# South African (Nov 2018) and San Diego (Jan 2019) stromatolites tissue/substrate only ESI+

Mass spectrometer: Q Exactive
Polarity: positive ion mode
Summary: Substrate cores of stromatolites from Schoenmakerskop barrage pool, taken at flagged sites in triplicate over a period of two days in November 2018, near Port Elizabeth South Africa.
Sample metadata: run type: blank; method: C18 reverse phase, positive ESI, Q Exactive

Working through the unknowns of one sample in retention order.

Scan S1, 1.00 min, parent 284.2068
86.060=288
86.096=94
89.060=711 C4H9O2+
133.086=535 C6H13O3+
151.123=173
177.113=64
183.026=77
195.124=62
197.128=579
198.112=55
225.124=250
226.035=50
239.149=999 C10H23O6+
243.134=456
ID: Tentative composition C12H30NO6+.

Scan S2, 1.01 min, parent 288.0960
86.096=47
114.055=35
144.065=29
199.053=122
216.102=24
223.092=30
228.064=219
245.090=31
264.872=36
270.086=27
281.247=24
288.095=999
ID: Losses from the precursor: H2O to 270.086, HNCO to 245.090. Small ions: 144.065 C6H10NO3+, 114.055 C5H8NO2+, 86.096 C5H12N+. Often a marker: 86.096 (leucine or isoleucine immonium); isomers are possible. Candidate ion formulas, none certain: C12H13F3N3O2+, score 0.16.

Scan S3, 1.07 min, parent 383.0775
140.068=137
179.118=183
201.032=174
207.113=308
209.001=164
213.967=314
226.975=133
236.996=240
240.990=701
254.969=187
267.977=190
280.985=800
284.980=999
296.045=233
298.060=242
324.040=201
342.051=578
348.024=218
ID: Probably not a sample metabolite as such: iron adduct ion, FeC16H23O7+.

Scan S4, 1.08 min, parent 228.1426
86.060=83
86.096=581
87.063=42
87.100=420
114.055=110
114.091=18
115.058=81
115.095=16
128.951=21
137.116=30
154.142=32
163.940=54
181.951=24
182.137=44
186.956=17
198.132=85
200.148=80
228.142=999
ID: C11H19N2O3+; most likely C11H18N2O3 as [M+H]+. No structure assigned. The selected precursor is its M+1 isotope peak.

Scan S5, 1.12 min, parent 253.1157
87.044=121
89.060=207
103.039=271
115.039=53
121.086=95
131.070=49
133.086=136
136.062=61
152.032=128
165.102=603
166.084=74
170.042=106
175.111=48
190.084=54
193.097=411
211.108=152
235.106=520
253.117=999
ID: Losses from the precursor: H2O to 235.106. Small ions: 133.086 C6H13O3+, 121.086 C5H13O3+, 115.039 C5H7O3+, 103.039 C4H7O3+, 89.060 C4H9O2+, 87.044 C4H7O2+. Often a marker: 133.086 (polyethylene glycol unit), 89.060 (polyethylene glycol unit); isomers are possible. Candidate ion formulas, none certain: C10H18N2NaO4+, score 0.46.

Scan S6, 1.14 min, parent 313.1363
102.035=31
140.069=41 C5H11NNaO2+
166.084=53 C7H13NNaO2+
168.042=361
179.042=36
185.055=42 C7H9N2O4+
212.053=999 C7H11NNaO5+
263.097=47
281.111=174 C11H18N2NaO5+
313.136=475 precursor
ID: Tentative composition C12H22N2NaO6+. Another ion of the same compound would help confirm this.

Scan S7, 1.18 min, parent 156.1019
83.086=85 C6H11+
86.060=258 C4H8NO+
86.096=306 C5H12N+
93.070=35 C7H9+
95.085=37 C7H11+
96.081=17 C6H10N+
97.065=325 C6H9O+
98.060=75 C5H8NO+
100.076=18 C5H10NO+
110.096=134 C7H12N+
111.080=149 C7H11O+
113.964=25
114.055=17 C5H8NO2+
121.065=17 C8H9O+
128.107=72 C7H14NO+
138.091=298 C8H12NO+
139.075=125 C8H11O2+
156.102=999 precursor
ID: [M+H]+ of C8H13NO2; best candidate, uncertain: Bemegride, CCC1(C)CC(=O)NC(=O)C1.
Possible structures for C8H13NO2 [M+H]+ (probability): 56% Bemegride, CCC1(C)CC(=O)NC(=O)C1; 7% 4-propan-2-ylpiperidine-2,6-dione, CC(C)C1CC(=O)NC(=O)C1; 4% 3-ethyl-4-methylpiperidine-2,6-dione, CCC1C(=O)NC(=O)CC1C; 3% 4,4-dimethylazepane-2,7-dione, CC1(C)CCC(=O)NC(=O)C1; 30% something else

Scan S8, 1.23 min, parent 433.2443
86.060=54 C4H8NO+
86.096=112 C5H12N+
94.029=60 C5H4NO+
153.138=29
181.133=56 C10H17N2O+
199.144=24
207.113=999 C11H15N2O2+
209.129=12
227.139=466 C11H19N2O3+
ID: C22H33N4O5+; most likely C22H32N4O5 as [M+H]+. No structure assigned. Likely class: Carboxylic acids and derivatives.

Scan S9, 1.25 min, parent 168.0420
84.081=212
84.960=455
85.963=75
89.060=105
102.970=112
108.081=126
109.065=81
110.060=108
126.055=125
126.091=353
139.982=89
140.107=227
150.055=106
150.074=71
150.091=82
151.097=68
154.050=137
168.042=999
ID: Small ions: 89.060 C4H9O2+, 84.081 C5H10N+. Often a marker: 89.060 (polyethylene glycol unit), 84.081 (lysine or pipecolate immonium); isomers are possible.

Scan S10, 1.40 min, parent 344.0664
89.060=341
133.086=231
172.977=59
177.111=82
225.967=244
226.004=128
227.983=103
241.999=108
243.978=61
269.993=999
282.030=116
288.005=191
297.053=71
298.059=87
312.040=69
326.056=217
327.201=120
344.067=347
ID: Losses from the precursor: H2O to 326.056, C4H8 to 288.005. Small ions: 133.086 C6H13O3+, 89.060 C4H9O2+. Often a marker: 133.086 (polyethylene glycol unit), 89.060 (polyethylene glycol unit); isomers are possible.

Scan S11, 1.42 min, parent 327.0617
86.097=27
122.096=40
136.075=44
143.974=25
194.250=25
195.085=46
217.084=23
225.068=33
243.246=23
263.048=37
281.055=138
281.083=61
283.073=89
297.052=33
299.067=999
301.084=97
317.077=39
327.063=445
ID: Losses from the precursor: CO to 299.067, CH2O2 to 281.055.

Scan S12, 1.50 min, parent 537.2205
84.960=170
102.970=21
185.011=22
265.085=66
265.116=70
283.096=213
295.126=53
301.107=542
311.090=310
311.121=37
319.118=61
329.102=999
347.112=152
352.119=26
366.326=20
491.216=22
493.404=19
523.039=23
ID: Candidate ion formulas, none certain: C27H34N2NaO8+, score 0.49.

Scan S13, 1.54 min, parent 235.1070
87.055=111 C3H7N2O+
91.054=144 C7H7+
114.042=30
120.081=999 C8H10N+
134.097=26
144.080=107 C10H10N+
147.996=23
160.075=72 C10H10NO+
162.091=258 C10H12NO+
172.076=38
183.078=42
187.085=36
189.101=66 C11H13N2O+
207.113=558 C11H15N2O2+
235.107=598 precursor
ID: Tentatively CYCLO(-PHE-SER), O=C1NC(Cc2ccccc2)C(=O)NC1CO or a related isomer (C12H14N2O3, [M+H]+). Likely class: Carboxylic acids and derivatives.
Possible structures (probability): 62% CYCLO(-PHE-SER), O=C1NC(Cc2ccccc2)C(=O)NC1CO as [M+H]+; 6% Ser-phe, NC(CO)C(=O)NC(Cc1ccccc1)C(=O)O as [M+H-H2O]+; 32% something else

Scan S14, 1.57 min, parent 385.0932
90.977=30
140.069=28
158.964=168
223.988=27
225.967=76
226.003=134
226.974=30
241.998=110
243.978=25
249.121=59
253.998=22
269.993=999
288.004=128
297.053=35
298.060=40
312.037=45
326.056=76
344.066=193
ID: Probably not a sample metabolite as such: iron adduct ion, FeC16H25O7+.

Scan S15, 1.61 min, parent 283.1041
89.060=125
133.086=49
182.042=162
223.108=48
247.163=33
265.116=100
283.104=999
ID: Composition C14H16N2NaO3+; not identified further. Another ion of the same compound would help confirm this.
